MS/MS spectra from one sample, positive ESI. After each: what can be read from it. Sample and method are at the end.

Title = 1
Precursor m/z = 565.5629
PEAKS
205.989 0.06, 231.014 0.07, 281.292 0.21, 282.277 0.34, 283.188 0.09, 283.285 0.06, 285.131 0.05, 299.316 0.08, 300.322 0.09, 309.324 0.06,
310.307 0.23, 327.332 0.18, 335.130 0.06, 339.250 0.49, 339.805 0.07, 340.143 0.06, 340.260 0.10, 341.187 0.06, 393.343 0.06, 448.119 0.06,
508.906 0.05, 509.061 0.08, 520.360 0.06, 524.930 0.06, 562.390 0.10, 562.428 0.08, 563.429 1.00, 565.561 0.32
Composition C36H73N2O2+; not identified further. This scan alone may not settle the call. Much of the strong signal is not assigned to this ion. Retention time: 5.5 min.

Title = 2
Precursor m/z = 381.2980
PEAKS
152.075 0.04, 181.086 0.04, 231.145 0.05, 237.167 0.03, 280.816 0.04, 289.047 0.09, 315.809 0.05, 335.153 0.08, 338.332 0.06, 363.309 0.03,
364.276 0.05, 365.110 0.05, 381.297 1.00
Composition C21H42NaO4+; not identified further. Another ion of the same compound would help confirm this. Retention time: 5.5 min.

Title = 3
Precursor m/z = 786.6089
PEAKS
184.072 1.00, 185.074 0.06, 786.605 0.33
Composition C44H85NO8P+; not identified further. Likely class: Glycerophospholipids. This scan alone may not settle the call. Retention time: 5.6 min.
Peaks: m/z 184.072 C5H15NO4P+; m/z 786.605 C44H85NO8P+ precursor

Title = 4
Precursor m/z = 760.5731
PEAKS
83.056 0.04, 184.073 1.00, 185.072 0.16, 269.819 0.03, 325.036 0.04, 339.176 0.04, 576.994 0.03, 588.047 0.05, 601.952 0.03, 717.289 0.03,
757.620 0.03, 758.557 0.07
A weak lead: PC 34:2, C42H80NO8P, [M+H]+. What was isolated is the M+2 isotope of that ion. Retention time: 5.6 min.

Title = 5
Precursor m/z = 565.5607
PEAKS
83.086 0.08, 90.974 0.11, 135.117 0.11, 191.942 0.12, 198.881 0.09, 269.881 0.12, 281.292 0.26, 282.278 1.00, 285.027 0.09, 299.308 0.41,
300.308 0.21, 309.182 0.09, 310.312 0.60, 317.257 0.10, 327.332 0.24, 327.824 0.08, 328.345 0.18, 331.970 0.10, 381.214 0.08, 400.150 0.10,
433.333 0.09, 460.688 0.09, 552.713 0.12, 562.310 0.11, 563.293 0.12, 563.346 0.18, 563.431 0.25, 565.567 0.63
Ion formula probably C36H73N2O2+. This scan alone may not settle the call. Retention time: 5.7 min.
Peaks: m/z 83.086 C6H11+; m/z 135.117 C10H15+; m/z 281.292 C18H37N2+; m/z 282.278 C18H36NO+; m/z 310.312 C20H40NO+; m/z 327.332 C20H43N2O+; m/z 565.567 C36H73N2O2+ precursor
Candidates for C36H72N2O2 [M+H]+, with the chance of each: N-[2-(hexadecanoylamino)ethyl]octadecanamide, CCCCCCCCCCCCCCCCCC(=O)NCCNC(=O)CCCCCCCCCCCCCCC, p=0.25; N-[4-(hexadecanoylamino)butyl]hexadecanamide, CCCCCCCCCCCCCCCC(=O)NCCCCNC(=O)CCCCCCCCCCCCCCC, p=0.13; something else, p=0.62

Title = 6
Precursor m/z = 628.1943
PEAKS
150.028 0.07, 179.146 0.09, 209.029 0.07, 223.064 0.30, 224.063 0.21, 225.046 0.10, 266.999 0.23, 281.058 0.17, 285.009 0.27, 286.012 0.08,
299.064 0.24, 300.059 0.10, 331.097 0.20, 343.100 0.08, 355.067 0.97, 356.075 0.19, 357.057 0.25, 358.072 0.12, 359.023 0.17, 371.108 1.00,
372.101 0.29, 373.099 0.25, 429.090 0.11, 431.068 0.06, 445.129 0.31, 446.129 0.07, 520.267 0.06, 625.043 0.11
Reads as siloxane background ion. This scan alone may not settle the call. Retention time: 5.7 min.

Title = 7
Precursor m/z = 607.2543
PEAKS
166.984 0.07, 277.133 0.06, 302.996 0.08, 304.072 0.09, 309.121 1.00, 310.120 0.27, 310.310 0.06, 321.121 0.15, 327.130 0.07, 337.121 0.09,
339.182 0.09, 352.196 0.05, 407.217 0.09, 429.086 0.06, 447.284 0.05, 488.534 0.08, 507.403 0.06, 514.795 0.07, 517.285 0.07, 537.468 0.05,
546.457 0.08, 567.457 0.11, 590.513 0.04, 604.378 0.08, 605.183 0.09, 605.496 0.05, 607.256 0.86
Ion formula probably C35H35N4O6+. Retention time: 5.8 min.
Peaks: m/z 277.133 C18H17N2O+; m/z 337.121 C24H17O2+; m/z 429.086 C22H13N4O6+; m/z 607.256 C35H35N4O6+ precursor

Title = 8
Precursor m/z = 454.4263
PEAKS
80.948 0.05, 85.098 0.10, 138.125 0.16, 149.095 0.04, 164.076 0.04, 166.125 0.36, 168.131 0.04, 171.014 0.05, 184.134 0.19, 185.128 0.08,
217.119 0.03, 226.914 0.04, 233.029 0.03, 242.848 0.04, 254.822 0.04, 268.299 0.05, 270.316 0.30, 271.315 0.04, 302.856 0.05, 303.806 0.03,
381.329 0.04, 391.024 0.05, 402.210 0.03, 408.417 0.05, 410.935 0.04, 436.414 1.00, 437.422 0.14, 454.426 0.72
Ion formula probably C28H56NO3+. This scan alone may not settle the call. Retention time: 5.9 min.
Peaks: m/z 184.134 C10H18NO2+; m/z 268.299 C18H38N+; m/z 270.316 C18H40N+; m/z 408.417 C27H54NO+ loss of CH2O2; m/z 436.414 C28H54NO2+ loss of H2O; m/z 454.426 C28H56NO3+ precursor

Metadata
Organism: Homo sapiens
MS platform: maXis
Study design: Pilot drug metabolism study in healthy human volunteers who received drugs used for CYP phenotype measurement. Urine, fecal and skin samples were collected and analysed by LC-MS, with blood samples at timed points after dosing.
Project: DrugMetabolism
